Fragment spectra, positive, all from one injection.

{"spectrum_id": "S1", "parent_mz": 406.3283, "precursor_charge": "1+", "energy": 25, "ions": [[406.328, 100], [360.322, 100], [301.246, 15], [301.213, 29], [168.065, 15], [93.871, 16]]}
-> Ion formula probably C23H45NNaO3+. This ion alone may not settle the call. RT 0.9 min.

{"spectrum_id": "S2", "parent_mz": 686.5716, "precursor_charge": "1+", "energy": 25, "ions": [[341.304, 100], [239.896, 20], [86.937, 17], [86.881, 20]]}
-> Ion formula probably C43H76NO5+. RT 0.9 min.
Peak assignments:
m/z 341.304 C21H41O3+

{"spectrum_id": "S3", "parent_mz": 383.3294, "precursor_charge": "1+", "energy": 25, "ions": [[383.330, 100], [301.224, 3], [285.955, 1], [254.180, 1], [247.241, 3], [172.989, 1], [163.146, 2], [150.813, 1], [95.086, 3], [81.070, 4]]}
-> Ion formula probably C27H43O+. RT 0.9 min.

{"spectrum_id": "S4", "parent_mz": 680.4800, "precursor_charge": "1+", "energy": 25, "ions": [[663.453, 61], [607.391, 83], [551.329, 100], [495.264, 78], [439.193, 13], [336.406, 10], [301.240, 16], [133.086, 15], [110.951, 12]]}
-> Likely Tris(2,4-di-tert-butylphenyl)phosphate, CC(C)(C)c1ccc(OP(=O)(Oc2ccc(C(C)(C)C)cc2C(C)(C)C)Oc2ccc(C(C)(C)C)cc2C(C)(C)C)c(C(C)(C)C)c1 or a close isomer (C42H63O4P, [M+NH4]+). RT 0.9 min.
Peak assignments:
m/z 663.453 C42H64O4P+ (loss of NH3)
m/z 607.391 C38H56O4P+ (loss of C4H11N)
m/z 551.329 C34H48O4P+
m/z 301.240 C20H31NO+•
Structure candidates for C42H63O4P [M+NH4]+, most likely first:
Tris(2,4-di-tert-butylphenyl)phosphate, CC(C)(C)c1ccc(OP(=O)(Oc2ccc(C(C)(C)C)cc2C(C)(C)C)Oc2ccc(C(C)(C)C)cc2C(C)(C)C)c(C(C)(C)C)c1 (35%)
tris(3,5-ditert-butylphenyl) phosphate, CC(C)(C)c1cc(OP(=O)(Oc2cc(C(C)(C)C)cc(C(C)(C)C)c2)Oc2cc(C(C)(C)C)cc(C(C)(C)C)c2)cc(C(C)(C)C)c1 (4%)
none of these (61%)

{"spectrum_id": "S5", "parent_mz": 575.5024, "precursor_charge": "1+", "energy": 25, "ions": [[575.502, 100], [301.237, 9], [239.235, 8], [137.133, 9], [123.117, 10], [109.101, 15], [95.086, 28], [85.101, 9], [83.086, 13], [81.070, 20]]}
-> C37H67O4+; most likely C37H68O5 as [M+H-H2O]+. No structure assigned. RT 0.9 min.
Peak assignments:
m/z 575.502 C37H67O4+ (precursor)
m/z 137.133 C10H17+
m/z 123.117 C9H15+
m/z 109.101 C8H13+
m/z 95.086 C7H11+
m/z 85.101 C6H13+
m/z 83.086 C6H11+
m/z 81.070 C6H9+

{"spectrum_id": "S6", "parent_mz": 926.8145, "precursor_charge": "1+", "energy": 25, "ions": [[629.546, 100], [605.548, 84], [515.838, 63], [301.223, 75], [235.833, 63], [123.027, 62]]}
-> Ion formula probably C59H108NO6+. RT 0.9 min.

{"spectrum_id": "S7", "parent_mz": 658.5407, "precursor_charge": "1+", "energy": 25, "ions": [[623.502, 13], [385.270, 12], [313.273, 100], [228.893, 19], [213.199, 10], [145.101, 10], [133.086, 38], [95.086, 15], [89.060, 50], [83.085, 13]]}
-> C41H72NO5+; most likely C41H68O5 as [M+NH4]+. No structure assigned. A better scan would help confirm this. RT 0.9 min.
Peak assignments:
m/z 313.273 C19H37O3+
m/z 145.101 C11H13+
m/z 95.086 C7H11+
m/z 83.085 C6H11+

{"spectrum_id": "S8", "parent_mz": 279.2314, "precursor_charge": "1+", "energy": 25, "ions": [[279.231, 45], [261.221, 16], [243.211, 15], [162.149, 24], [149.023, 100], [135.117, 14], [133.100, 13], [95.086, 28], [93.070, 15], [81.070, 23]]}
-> Composition C18H31O2+; not identified further. The spectrum may be mixed. RT 0.9 min.
Peak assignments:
m/z 279.231 C18H31O2+ (precursor)
m/z 261.221 C18H29O+ (loss of H2O)
m/z 243.211 C18H27+ (loss of 2 H2O)
m/z 135.117 C10H15+
m/z 133.100 C10H13+
m/z 95.086 C7H11+
m/z 93.070 C7H9+
m/z 81.070 C6H9+

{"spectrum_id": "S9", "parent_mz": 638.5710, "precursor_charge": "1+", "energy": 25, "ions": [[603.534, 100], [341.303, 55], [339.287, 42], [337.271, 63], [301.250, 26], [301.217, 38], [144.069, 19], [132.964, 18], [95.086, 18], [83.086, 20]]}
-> Composition C39H76NO5+; not identified further. A better scan would help confirm this. RT 0.9 min.

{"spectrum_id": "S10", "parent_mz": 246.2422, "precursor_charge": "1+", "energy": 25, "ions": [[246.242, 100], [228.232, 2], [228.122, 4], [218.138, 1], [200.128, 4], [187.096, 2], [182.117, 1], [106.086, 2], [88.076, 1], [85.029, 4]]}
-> Ion formula probably C14H32NO2+. RT 1.0 min.

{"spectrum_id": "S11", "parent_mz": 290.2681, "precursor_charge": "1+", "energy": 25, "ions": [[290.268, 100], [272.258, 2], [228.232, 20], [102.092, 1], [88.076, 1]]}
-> C16H36NO3+; most likely C16H35NO3 as [M+H]+. No structure assigned. RT 1.0 min.
Peak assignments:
m/z 290.268 C16H36NO3+ (precursor)
m/z 228.232 C14H30NO+ (loss of C2H6O2)
m/z 88.076 C4H10NO+
Structure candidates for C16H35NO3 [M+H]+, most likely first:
N,N-bis(2-hydroxyethyl)dodecan-1-amine oxide, CCCCCCCCCCCC[N+]([O-])(CCO)CCO (23%)
2-[decyl-[2-(2-hydroxyethoxy)ethyl]amino]ethanol, CCCCCCCCCCN(CCO)CCOCCO (21%)
1-[bis(2-hydroxyethyl)amino]dodecan-2-ol, CCCCCCCCCCC(O)CN(CCO)CCO (5%)
none of these (51%)

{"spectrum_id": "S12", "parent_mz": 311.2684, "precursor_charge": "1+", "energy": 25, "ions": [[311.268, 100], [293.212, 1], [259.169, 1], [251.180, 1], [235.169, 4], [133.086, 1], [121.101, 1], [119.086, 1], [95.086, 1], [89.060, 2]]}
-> Ion formula probably C18H35N2O2+. This ion alone may not settle the call. RT 1.1 min.

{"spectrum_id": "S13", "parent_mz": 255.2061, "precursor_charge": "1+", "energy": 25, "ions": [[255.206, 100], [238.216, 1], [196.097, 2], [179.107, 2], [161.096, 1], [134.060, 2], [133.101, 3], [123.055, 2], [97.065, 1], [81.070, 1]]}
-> Ion formula probably C14H27N2O2+. This spectrum alone may not be enough to confirm it. RT 1.1 min.
Peak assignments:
m/z 255.206 C14H27N2O2+ (precursor)
m/z 134.060 C8H8NO+
m/z 133.101 C10H13+
m/z 123.055 C6H7N2O+
m/z 97.065 C6H9O+
m/z 81.070 C6H9+

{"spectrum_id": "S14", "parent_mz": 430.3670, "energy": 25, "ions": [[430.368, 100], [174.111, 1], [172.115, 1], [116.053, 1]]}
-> Ion formula probably C28H48NO2+. This ion alone may not settle the call. RT 1.1 min.

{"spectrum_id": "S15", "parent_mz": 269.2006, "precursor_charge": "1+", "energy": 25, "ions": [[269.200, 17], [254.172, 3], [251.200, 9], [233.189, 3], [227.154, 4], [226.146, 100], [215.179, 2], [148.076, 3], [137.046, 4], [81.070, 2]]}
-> Tentatively N-propan-2-yl-4-[4-(propan-2-ylamino)phenyl]aniline, CC(C)Nc1ccc(-c2ccc(NC(C)C)cc2)cc1 (C18H24N2, [M+H]+). RT 1.2 min.
Peak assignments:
m/z 269.200 C18H25N2+ (precursor)
m/z 226.146 C15H18N2+•
Structure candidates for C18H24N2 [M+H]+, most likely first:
N-propan-2-yl-4-[4-(propan-2-ylamino)phenyl]aniline, CC(C)Nc1ccc(-c2ccc(NC(C)C)cc2)cc1 (57%)
none of these (43%)

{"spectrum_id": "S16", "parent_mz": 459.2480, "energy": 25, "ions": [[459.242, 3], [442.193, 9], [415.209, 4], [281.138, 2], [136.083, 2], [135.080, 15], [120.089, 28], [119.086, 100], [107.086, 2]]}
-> Candidate ion formulas, none certain: C25H35N2O6+, score 0.50. The first would be C25H34N2O6 as [M+H]+. Under C25H35N2O6+: peaks explained: 135.080 C9H11O+, 119.086 C9H11+. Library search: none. RT 1.2 min.

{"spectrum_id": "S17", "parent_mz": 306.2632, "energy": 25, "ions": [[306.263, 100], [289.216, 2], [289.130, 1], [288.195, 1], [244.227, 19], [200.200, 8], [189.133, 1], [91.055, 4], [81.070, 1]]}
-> Tentatively 2-[2-[2-(2-hydroxyethoxy)ethyl-octylamino]ethoxy]ethanol, CCCCCCCCN(CCOCCO)CCOCCO (C16H35NO4, [M+H]+). RT 1.2 min.
Peak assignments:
m/z 306.263 C16H36NO4+ (precursor)
m/z 244.227 C14H30NO2+ (loss of C2H6O2)
m/z 91.055 C7H7+
Structure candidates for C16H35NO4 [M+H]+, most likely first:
2-[2-[2-(2-hydroxyethoxy)ethyl-octylamino]ethoxy]ethanol, CCCCCCCCN(CCOCCO)CCOCCO (63%)
none of these (37%)

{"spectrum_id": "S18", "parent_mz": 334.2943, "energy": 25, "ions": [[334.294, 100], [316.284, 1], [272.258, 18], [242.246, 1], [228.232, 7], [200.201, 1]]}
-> Composition C18H40NO4+; not identified further. A better scan would help confirm this. RT 1.2 min.

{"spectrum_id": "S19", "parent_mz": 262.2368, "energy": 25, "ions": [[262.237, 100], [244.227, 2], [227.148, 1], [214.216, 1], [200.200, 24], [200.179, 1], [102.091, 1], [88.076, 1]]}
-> Tentatively 2-[2-(2-hydroxyethoxy)ethyl-octylamino]ethanol, CCCCCCCCN(CCO)CCOCCO (C14H31NO3, [M+H]+). A better scan would help confirm this. RT 1.2 min.
Peak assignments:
m/z 262.237 C14H32NO3+ (precursor)
m/z 244.227 C14H30NO2+ (loss of H2O)
m/z 200.200 C12H26NO+ (loss of C2H6O2)
m/z 102.091 C5H12NO+
m/z 88.076 C4H10NO+
Structure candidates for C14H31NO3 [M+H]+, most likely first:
2-[2-(2-hydroxyethoxy)ethyl-octylamino]ethanol, CCCCCCCCN(CCO)CCOCCO (62%)
none of these (38%)

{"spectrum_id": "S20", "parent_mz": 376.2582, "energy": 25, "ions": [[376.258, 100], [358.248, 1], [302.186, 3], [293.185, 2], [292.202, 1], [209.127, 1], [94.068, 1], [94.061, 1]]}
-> [M+H]+ of C21H33N3O3, probably CC(C)(C)C(=O)Nc1cc(NC(=O)C(C)(C)C)cc(NC(=O)C(C)(C)C)c1. RT 1.2 min.
Peak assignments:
m/z 376.258 C21H34N3O3+ (precursor)
m/z 358.248 C21H32N3O2+ (loss of H2O)
m/z 302.186 C17H24N3O2+ (loss of C4H10O)
m/z 292.202 C16H26N3O2+ (*Nc1cc(NC(=O)C(C)(C)C)cc(NC(=O)C(C)(C)C)c1)
Structure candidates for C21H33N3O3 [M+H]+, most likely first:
CC(C)(C)C(=O)Nc1cc(NC(=O)C(C)(C)C)cc(NC(=O)C(C)(C)C)c1 (74%)
none of these (26%)

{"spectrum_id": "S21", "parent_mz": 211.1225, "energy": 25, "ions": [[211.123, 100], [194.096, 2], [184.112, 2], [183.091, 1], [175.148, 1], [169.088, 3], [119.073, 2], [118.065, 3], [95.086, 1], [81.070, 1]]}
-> C14H15N2+; most likely C14H14N2 as [M+H]+. No structure assigned. RT 1.3 min.
Peak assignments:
m/z 211.123 C14H15N2+ (precursor)
m/z 194.096 C14H12N+ (loss of NH3)
m/z 184.112 C13H14N+ (loss of HCN)
m/z 169.088 C12H11N+•
m/z 119.073 C8H9N+•
m/z 118.065 C8H8N+ (loss of C6H7N)
m/z 95.086 C7H11+
m/z 81.070 C6H9+
Structure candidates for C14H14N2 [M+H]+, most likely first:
4-[(E)-2-(4-aminophenyl)ethenyl]aniline, Nc1ccc(C=Cc2ccc(N)cc2)cc1 (15%)
4-(ethylideneamino)-N-phenylaniline, CC=Nc1ccc(Nc2ccccc2)cc1 (5%)
none of these (80%)

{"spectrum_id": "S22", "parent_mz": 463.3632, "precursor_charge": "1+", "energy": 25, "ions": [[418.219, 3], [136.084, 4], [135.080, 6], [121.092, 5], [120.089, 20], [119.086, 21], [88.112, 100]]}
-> Candidate ion formulas, none certain: C26H47N4O3+, score 0.75. The first would be C26H46N4O3 as [M+H]+. Under C26H47N4O3+: fragment formulas: 135.080 C9H11O+, 119.086 C9H11+, 88.112 C5H14N+. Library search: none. RT 1.3 min.

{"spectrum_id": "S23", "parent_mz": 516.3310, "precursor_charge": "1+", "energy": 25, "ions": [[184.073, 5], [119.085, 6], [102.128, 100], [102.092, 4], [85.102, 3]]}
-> Candidate ion formulas, none certain: C30H46NO6+, score 0.89. Under C30H46NO6+: main product ions: 119.085 C9H11+, 102.128 C6H16N+. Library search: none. RT 1.3 min.

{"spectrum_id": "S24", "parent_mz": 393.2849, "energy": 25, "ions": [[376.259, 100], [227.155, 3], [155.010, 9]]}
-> Ion formula probably C21H37N4O3+. A better scan would help confirm this. RT 1.3 min.
Peak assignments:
m/z 376.259 C21H34N3O3+ (loss of NH3)

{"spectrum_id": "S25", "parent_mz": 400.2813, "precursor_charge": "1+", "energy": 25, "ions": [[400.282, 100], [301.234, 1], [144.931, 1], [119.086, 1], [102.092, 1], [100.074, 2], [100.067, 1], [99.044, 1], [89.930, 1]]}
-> Composition C20H43KNO4+; not identified further. This ion alone may not settle the call. RT 1.3 min.

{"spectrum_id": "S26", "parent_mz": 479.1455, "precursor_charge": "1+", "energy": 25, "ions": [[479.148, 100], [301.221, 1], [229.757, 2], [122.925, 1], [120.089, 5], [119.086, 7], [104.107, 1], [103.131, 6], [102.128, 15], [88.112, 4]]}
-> Ion formula probably C25H28KO7+. This ion alone may not settle the call. RT 1.3 min.

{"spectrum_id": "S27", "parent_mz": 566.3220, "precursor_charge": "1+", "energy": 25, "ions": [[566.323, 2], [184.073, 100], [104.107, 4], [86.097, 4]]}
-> A weak lead: PC 22:5, C30H50NO8P, [M+H-H2O]+. RT 1.3 min.
Peak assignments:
m/z 566.323 C30H49NO7P+ (precursor)
m/z 184.073 C5H15NO4P+
m/z 86.097 C5H12N+

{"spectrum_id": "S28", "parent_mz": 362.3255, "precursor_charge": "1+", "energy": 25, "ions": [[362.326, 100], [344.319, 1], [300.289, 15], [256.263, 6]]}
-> C20H44NO4+; most likely C20H43NO4 as [M+H]+. No structure assigned. Likely class: Organonitrogen compounds. RT 1.3 min.
Peak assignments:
m/z 362.326 C20H44NO4+ (precursor)
m/z 300.289 C18H38NO2+ (loss of C2H6O2)
m/z 256.263 C16H34NO+
Structure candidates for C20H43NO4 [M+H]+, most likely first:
CCCCCCCCCCCCN(CCOCCO)CCOCCO (36%)
none of these (64%)

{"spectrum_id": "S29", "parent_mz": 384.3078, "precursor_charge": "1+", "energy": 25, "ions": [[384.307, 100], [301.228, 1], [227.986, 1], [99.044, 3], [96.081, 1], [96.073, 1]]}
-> By mass alone: 99.044 C5H7O2+, 96.081 C6H10N+. Formula: undetermined. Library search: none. RT 1.3 min.

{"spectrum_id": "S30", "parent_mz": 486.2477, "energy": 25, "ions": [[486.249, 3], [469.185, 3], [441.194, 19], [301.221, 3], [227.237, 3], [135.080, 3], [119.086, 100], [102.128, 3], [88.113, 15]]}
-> By mass alone: 119.086 C9H11+, 88.113 C5H14N+. Formula: undetermined. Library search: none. RT 1.4 min.

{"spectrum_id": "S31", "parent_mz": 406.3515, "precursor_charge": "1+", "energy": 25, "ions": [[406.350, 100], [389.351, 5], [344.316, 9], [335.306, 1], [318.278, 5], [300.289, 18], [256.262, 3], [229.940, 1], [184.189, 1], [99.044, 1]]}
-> Candidate ion formulas, none certain: C22H48NO5+, score 0.71. Under C22H48NO5+: assigned ions: 344.316 C20H42NO3+, 300.289 C18H38NO2+, 99.044 C5H7O2+. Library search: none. RT 1.4 min.

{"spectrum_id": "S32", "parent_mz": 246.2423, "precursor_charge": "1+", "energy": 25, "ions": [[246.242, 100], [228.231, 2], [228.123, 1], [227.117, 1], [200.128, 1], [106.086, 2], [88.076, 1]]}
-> Ion formula probably C14H32NO2+. A better scan would help confirm this. RT 1.4 min.

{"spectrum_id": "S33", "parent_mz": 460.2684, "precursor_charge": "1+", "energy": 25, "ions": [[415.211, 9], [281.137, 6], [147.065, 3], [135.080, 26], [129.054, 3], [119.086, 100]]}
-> Candidate ion formulas, none certain: C26H38NO6+, score 0.88. Under C26H38NO6+: peaks explained: 415.211 C24H31O6+, 135.080 C9H11O+, 119.086 C9H11+. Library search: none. RT 1.4 min.

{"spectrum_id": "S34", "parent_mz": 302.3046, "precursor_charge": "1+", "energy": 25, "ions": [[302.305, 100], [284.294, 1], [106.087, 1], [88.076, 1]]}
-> Composition C18H40NO2+; not identified further. RT 1.4 min.

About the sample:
Organism or sample type: Mus musculus
Instrument: Thermo Q Exactive Plus Orbitrap
Study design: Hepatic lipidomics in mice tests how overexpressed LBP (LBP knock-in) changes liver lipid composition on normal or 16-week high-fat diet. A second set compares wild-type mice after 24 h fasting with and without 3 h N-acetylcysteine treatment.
Run details: method: positive mode, reversed phase C18; material: liver; genotype: wild type; treatment: 24 h fasting, no NAC; chromatography: Reversed phase; ACQUITY UPLC CSH C18 (100 x 2.1mm,1.7um)
Title: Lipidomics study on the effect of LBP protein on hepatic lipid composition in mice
